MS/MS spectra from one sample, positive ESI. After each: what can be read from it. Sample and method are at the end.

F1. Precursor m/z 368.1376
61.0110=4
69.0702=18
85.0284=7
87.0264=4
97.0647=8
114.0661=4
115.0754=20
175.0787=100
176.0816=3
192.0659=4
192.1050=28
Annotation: Mass differences fit C6H8O6 to 192.1050. Low-mass fragments fit 115.0754 C6H11O2+, 97.0647 C6H9O+, 85.0284 C4H5O2+, 69.0702 C5H9+. Tentative formulas, best first: C14H26NO8S+, score 0.21. Retention time: 70 s.

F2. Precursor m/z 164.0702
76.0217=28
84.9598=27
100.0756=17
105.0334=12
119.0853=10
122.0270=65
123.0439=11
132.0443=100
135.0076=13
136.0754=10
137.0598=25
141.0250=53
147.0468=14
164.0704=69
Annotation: Best ion formula, uncertain: C9H10NO2+. Retention time: 69 s.

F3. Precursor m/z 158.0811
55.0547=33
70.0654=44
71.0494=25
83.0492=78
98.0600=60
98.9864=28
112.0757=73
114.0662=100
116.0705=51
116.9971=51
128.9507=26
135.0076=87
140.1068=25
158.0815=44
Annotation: Ion C7H12NO3+, likely [M+H]+ of C7H11NO3; structure open. Retention time: 71 s.

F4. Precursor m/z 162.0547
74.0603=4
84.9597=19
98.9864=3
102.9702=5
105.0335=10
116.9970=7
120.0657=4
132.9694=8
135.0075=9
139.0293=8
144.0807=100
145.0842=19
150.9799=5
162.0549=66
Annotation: Ion formula C9H8NO2+; adduct and structure open. This scan alone may not settle the call. Some main peaks are unassigned, so the spectrum may be mixed. Retention time: 71 s.

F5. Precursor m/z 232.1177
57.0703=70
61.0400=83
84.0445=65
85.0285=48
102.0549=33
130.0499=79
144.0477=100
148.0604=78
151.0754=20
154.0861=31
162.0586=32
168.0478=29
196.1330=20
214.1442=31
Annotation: Ion C10H18NO5+, likely [M+H]+ of C10H17NO5; structure open. Likely class: Carboxylic acids and derivatives. (p = 0.97). Retention time: 69 s.
Ranked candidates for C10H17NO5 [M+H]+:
18% CC(C)CC(=O)NC(CCC(=O)O)C(=O)O
10% 2-(2-methylbutanoylamino)pentanedioic acid, CCC(C)C(=O)NC(CCC(=O)O)C(=O)O
72% other
Assigned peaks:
57.0703: C4H9+
84.0445: C4H6NO+
85.0285: C4H5O2+
102.0549: C4H8NO2+
130.0499: C5H8NO3+
148.0604: C5H10NO4+
151.0754: C9H11O2+
154.0861: C8H12NO2+

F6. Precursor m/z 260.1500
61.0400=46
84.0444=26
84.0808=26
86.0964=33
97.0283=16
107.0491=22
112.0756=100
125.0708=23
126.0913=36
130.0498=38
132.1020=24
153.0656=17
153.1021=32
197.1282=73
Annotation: Best ion formula, uncertain: C12H22NO5+. This scan alone may not settle the call. (p = 0.67). Retention time: 72 s.
Assigned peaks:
84.0444: C4H6NO+
84.0808: C5H10N+
86.0964: C5H12N+
97.0283: C5H5O2+
107.0491: C7H7O+
112.0756: C6H10NO+
126.0913: C7H12NO+
130.0498: C5H8NO3+
132.1020: C6H14NO2+

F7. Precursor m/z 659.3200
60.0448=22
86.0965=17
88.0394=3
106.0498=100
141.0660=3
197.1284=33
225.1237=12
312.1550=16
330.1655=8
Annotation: Best ion formula, uncertain: C28H47N6O12+. (p = 0.89). Retention time: 70 s.
Ranked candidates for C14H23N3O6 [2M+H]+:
20% CC(C)CC(NC(=O)C1CCC(=O)N1)C(=O)NC(CO)C(=O)O (in silico)
80% other
Assigned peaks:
60.0448: C2H6NO+
86.0965: C5H12N+
106.0498: C3H8NO3+
197.1284: C10H17N2O2+
225.1237: C11H17N2O3+
312.1550: C14H22N3O5+
330.1655: C14H24N3O6+

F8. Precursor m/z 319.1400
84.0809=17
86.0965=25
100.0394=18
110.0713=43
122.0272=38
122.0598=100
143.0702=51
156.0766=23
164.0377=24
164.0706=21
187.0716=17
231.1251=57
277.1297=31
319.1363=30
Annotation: Ion C15H19N4O4+, likely [M+H]+ of C15H18N4O4; structure open. Likely class: Carboxylic acids and derivatives. This scan alone may not settle the call. (p = 0.83). Retention time: 72 s.
Ranked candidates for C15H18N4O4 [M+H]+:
14% CC(=O)c1cccn1CCC(=O)NC(Cc1cnc[nH]1)C(=O)O (in silico)
86% other
Assigned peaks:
84.0809: C5H10N+
86.0965: C5H12N+
100.0394: C4H6NO2+
110.0713: C5H8N3+
122.0598: C7H8NO+
143.0702: C7H11O3+
156.0766: C6H10N3O2+
164.0706: C9H10NO2+
187.0716: C7H11N2O4+
231.1251: C14H17NO2+•
277.1297: C13H17N4O3+
319.1363: precursor

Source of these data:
Organism or sample type: Homo sapiens
Acquired on: Q Exactive
Preparation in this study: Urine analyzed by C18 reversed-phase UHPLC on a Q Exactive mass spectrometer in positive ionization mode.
Run details: clinical group: type 1 diabetes; method: C18 RP-UHPLC positive mode, Q Exactive; material: urine
Dataset: SEED Grants - - Urine
Repository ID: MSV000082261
